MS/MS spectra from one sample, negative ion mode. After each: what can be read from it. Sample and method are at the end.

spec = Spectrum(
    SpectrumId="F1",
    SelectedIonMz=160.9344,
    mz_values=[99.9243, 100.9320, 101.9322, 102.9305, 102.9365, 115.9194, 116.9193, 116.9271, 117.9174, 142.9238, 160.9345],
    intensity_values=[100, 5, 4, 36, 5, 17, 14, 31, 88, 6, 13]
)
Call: Likely inorganic or metal-containing ion. Confidence 0.80. The spectrum may be mixed. RT = 16.5 min Energy setting: 21.5.

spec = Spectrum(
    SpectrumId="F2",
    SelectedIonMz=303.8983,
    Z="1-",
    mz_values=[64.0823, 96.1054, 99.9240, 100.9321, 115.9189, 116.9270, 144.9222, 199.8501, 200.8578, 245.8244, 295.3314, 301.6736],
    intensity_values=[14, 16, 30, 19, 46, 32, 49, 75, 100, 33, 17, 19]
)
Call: Likely inorganic or metal-containing ion. Confidence 0.80. RT = 16.5 min Energy setting: 21.5.

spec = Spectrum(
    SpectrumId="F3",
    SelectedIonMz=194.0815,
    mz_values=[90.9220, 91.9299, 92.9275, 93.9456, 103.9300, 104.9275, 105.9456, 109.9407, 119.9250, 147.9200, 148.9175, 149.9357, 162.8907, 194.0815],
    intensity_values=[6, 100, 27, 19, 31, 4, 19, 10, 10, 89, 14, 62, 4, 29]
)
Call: Likely inorganic or metal-containing ion. Confidence 0.80. The spectrum may be mixed. RT = 16.5 min Energy setting: 21.5.

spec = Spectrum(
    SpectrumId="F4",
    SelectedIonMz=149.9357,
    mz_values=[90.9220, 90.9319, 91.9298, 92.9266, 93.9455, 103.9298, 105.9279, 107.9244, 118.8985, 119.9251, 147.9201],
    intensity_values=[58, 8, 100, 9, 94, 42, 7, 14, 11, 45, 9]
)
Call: Likely inorganic or metal-containing ion. Confidence 0.80. RT = 16.5 min Energy setting: 21.5.

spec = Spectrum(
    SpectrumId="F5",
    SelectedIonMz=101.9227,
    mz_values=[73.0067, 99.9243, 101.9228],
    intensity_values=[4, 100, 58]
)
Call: Likely inorganic or metal-containing ion. Confidence 0.65. The spectrum may be mixed. RT = 16.6 min Energy setting: 21.5.

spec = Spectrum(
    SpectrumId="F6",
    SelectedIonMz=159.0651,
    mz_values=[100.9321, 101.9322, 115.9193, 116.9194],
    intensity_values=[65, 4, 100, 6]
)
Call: Likely inorganic or metal-containing ion. Confidence 0.80. The spectrum may be mixed. RT = 16.6 min Energy setting: 21.5.

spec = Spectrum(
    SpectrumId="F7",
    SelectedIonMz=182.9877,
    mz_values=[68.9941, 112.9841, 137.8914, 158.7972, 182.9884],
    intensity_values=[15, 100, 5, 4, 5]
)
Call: Likely inorganic or metal-containing ion. Confidence 0.80. RT = 16.5 min Energy setting: 21.5.

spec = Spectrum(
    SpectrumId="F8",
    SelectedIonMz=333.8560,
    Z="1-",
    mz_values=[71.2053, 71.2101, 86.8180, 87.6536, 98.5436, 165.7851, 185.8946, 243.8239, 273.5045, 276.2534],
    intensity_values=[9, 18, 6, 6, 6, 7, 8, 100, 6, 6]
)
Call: Likely inorganic or metal-containing ion. A better scan would help confirm this. Confidence 0.78. RT = 16.5 min Energy setting: 21.5.

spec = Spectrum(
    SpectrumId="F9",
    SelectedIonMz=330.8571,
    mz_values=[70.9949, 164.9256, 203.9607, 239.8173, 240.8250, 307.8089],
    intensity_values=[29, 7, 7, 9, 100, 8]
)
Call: Likely inorganic or metal-containing ion. A better scan would help confirm this. Confidence 0.78. RT = 16.5 min Energy setting: 21.5.

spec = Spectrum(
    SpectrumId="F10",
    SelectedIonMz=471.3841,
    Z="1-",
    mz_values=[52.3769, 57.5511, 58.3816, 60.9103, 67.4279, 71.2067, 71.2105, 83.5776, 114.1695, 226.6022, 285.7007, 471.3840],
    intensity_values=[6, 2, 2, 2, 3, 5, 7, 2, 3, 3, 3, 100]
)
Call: Tentative composition C31H51O3-. A better scan would help confirm this. RT = 16.5 min Energy setting: 21.5.

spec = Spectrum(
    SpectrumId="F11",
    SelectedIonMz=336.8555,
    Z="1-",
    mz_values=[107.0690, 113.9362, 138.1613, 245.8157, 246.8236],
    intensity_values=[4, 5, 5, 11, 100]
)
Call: Likely inorganic or metal-containing ion. A better scan would help confirm this. Confidence 0.78. RT = 16.5 min Energy setting: 21.5.

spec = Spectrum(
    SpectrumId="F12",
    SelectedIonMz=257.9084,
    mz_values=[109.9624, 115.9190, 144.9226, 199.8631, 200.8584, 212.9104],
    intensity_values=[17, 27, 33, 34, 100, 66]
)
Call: Likely inorganic or metal-containing ion. Confidence 0.80. RT = 16.5 min Energy setting: 21.5.

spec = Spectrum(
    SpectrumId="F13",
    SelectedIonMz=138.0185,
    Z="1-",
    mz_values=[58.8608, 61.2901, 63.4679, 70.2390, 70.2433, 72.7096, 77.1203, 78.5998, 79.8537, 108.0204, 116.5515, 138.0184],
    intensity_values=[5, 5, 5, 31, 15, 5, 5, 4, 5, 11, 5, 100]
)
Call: Likely inorganic or metal-containing ion. A better scan would help confirm this. Confidence 0.78. RT = 16.5 min Energy setting: 21.5.

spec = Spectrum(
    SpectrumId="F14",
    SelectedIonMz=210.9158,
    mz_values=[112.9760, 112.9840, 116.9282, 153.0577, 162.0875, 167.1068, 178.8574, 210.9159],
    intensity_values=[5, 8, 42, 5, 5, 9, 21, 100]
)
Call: Likely inorganic or metal-containing ion. Confidence 0.80. RT = 16.6 min Energy setting: 21.5.

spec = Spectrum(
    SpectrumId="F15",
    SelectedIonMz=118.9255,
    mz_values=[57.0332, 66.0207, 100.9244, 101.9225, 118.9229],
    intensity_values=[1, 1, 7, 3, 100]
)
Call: Likely inorganic or metal-containing ion. Confidence 0.65. RT = 16.4 min Energy setting: 21.5.

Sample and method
Species: Solanum lycopersicum
Mass spectrometer: Thermo Q Exactive Plus Orbitrap
Material: roots
Strain: Moneymaker
Method: C30 reversed phase, negative mode
Treatment: control (no waterlogging)
Extract: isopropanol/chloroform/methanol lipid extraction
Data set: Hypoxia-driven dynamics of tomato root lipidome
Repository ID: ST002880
